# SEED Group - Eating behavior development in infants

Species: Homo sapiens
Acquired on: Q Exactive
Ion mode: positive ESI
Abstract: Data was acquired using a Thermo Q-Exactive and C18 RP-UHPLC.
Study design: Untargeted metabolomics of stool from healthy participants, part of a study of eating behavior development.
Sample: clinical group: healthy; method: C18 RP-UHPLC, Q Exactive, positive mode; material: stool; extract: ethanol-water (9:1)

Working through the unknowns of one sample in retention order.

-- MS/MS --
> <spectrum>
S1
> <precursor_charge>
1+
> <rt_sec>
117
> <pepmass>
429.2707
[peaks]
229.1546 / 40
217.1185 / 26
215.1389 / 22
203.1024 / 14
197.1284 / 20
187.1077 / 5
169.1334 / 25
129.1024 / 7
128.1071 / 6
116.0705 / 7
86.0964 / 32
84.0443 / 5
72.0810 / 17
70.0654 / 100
C20H37N4O6+; most likely C20H36N4O6 as [M+H]+. No structure assigned. This scan alone may not settle the call. Confidence 0.84.
Peak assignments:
- m/z 70.0654 C4H8N+
- m/z 72.0810 C4H10N+
- m/z 84.0443 C4H6NO+
- m/z 86.0964 C5H12N+
- m/z 116.0705 C5H10NO2+
- m/z 128.1071 C7H14NO+
- m/z 129.1024 C6H13N2O+
- m/z 169.1334 C9H17N2O+
- m/z 187.1077 C8H15N2O3+
- m/z 197.1284 C10H17N2O2+
- m/z 203.1024 C8H15N2O4+
- m/z 215.1389 C10H19N2O3+
- m/z 217.1185 C9H17N2O4+
- m/z 229.1546 C11H21N2O3+

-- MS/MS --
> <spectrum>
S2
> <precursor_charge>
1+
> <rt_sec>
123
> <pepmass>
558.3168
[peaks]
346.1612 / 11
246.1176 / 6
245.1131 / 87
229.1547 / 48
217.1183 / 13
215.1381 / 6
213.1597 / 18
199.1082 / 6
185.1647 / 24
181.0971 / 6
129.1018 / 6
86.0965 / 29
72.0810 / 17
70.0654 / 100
Ranked ion formulas (unconfirmed): C30H44N3O7+ (score 0.46, explains 97%). Fragments with one fitting formula: 86.0965 C5H12N+, 72.0810 C4H10N+, 70.0654 C4H8N+. Often a marker: 86.0965 (leucine or isoleucine immonium), 70.0654 (proline immonium); isomers are possible.

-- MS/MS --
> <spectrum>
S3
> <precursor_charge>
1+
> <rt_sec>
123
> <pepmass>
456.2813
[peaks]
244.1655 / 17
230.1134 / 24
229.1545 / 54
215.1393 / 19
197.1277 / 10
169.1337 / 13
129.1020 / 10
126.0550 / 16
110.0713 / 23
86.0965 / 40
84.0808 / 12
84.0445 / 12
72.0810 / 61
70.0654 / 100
Tentative composition C21H38N5O6+. Confidence 0.67.
Peak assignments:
- m/z 70.0654 C4H8N+
- m/z 72.0810 C4H10N+
- m/z 84.0445 C4H6NO+
- m/z 84.0808 C5H10N+
- m/z 86.0965 C5H12N+
- m/z 110.0713 C5H8N3+
- m/z 126.0550 C6H8NO2+
- m/z 129.1020 C6H13N2O+
- m/z 169.1337 C9H17N2O+
- m/z 197.1277 C10H17N2O2+
- m/z 215.1393 C10H19N2O3+
- m/z 229.1545 C11H21N2O3+
- m/z 230.1134 C9H16N3O4+
- m/z 244.1655 C11H22N3O3+

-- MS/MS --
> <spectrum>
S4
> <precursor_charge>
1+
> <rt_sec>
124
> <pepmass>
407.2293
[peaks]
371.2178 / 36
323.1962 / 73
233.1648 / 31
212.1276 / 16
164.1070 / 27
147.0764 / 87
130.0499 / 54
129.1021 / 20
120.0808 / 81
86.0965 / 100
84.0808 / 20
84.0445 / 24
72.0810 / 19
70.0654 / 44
[M+H]+ of C20H30N4O5; a weak lead is Phe-Leu-Gln, CC(C)CC(NC(=O)C(N)Cc1ccccc1)C(=O)NC(CCC(N)=O)C(=O)O or something close to it. Likely class: Polypeptides. Confidence 0.52.
Possible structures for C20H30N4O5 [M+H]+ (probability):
- Phe-Leu-Gln, CC(C)CC(NC(=O)C(N)Cc1ccccc1)C(=O)NC(CCC(N)=O)C(=O)O (11%)
- none of these (89%)
Peak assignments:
- m/z 70.0654 C4H8N+
- m/z 72.0810 C4H10N+
- m/z 84.0445 C4H6NO+
- m/z 84.0808 C5H10N+
- m/z 86.0965 C5H12N+
- m/z 120.0808 C8H10N+
- m/z 129.1021 C6H13N2O+
- m/z 130.0499 C5H8NO3+
- m/z 147.0764 C5H11N2O3+
- m/z 164.1070 C10H14NO+
- m/z 212.1276 C11H18NO3+ loss of C9H13N3O2
- m/z 233.1648 C14H21N2O+ loss of C6H10N2O4
- m/z 323.1962 C17H27N2O4+ loss of C3H4N2O

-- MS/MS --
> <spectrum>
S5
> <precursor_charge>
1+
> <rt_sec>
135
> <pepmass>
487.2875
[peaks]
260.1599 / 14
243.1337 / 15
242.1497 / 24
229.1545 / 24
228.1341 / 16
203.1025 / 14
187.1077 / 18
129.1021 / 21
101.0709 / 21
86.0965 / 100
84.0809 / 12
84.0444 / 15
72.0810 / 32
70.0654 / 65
Ranked ion formulas (unconfirmed): C21H39N6O7+ (score 0.14, explains 100%). Fragments with one fitting formula: 129.1021 C6H13N2O+, 101.0709 C4H9N2O+, 86.0965 C5H12N+, 84.0809 C5H10N+, 84.0444 C4H6NO+, 72.0810 C4H10N+, 70.0654 C4H8N+. Often a marker: 86.0965 (leucine or isoleucine immonium), 84.0444 (glutamate or glutamine fragment), 70.0654 (proline immonium); isomers are possible.

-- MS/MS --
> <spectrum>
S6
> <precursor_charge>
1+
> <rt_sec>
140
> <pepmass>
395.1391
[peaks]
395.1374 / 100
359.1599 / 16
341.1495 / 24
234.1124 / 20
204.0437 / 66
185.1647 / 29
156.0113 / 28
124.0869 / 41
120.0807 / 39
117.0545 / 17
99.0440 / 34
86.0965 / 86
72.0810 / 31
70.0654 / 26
C17H23N4O5S+; most likely C17H22N4O5S as [M+H]+. No structure assigned. This scan alone may not settle the call. Confidence 0.75.
Possible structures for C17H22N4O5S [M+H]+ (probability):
- Cc1cc(C)nc(NS(=O)(=O)c2ccc(NC3CC(O)C(CO)O3)cc2)n1 (in silico) (12%)
- none of these (88%)
Peak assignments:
- m/z 70.0654 C4H8N+
- m/z 72.0810 C4H10N+
- m/z 86.0965 C5H12N+
- m/z 99.0440 C5H7O2+
- m/z 117.0545 C5H9O3+
- m/z 120.0807 C8H10N+
- m/z 124.0869 C6H10N3+
- m/z 156.0113 C6H6NO2S+
- m/z 234.1124 C13H16NO3+ loss of C4H7N3O2S
- m/z 395.1374 C17H23N4O5S+ precursor

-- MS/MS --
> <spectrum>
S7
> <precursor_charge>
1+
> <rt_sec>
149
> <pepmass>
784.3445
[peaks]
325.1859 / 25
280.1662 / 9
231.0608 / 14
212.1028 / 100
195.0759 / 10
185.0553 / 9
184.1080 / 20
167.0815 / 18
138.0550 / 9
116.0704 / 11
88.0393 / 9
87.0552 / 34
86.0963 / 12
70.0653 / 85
Fragments with one fitting formula: 167.0815 C8H11N2O2+, 138.0550 C7H8NO2+, 116.0704 C5H10NO2+, 88.0393 C3H6NO2+, 87.0552 C3H7N2O+, 86.0963 C5H12N+, 70.0653 C4H8N+. Often a marker: 70.0653 (proline immonium); isomers are possible.

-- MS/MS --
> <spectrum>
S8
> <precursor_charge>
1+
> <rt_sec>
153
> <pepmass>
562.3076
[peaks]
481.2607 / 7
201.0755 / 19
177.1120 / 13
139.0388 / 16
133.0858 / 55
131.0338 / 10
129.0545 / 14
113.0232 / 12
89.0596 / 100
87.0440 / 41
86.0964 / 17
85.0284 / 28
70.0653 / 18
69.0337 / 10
Fragments with one fitting formula: 139.0388 C7H7O3+, 131.0338 C5H7O4+, 129.0545 C6H9O3+, 113.0232 C5H5O3+, 89.0596 C4H9O2+, 87.0440 C4H7O2+, 86.0964 C5H12N+, 85.0284 C4H5O2+, 70.0653 C4H8N+, 69.0337 C4H5O+. Often a marker: 89.0596 (polyethylene glycol unit), 86.0964 (leucine or isoleucine immonium), 70.0653 (proline immonium); isomers are possible.
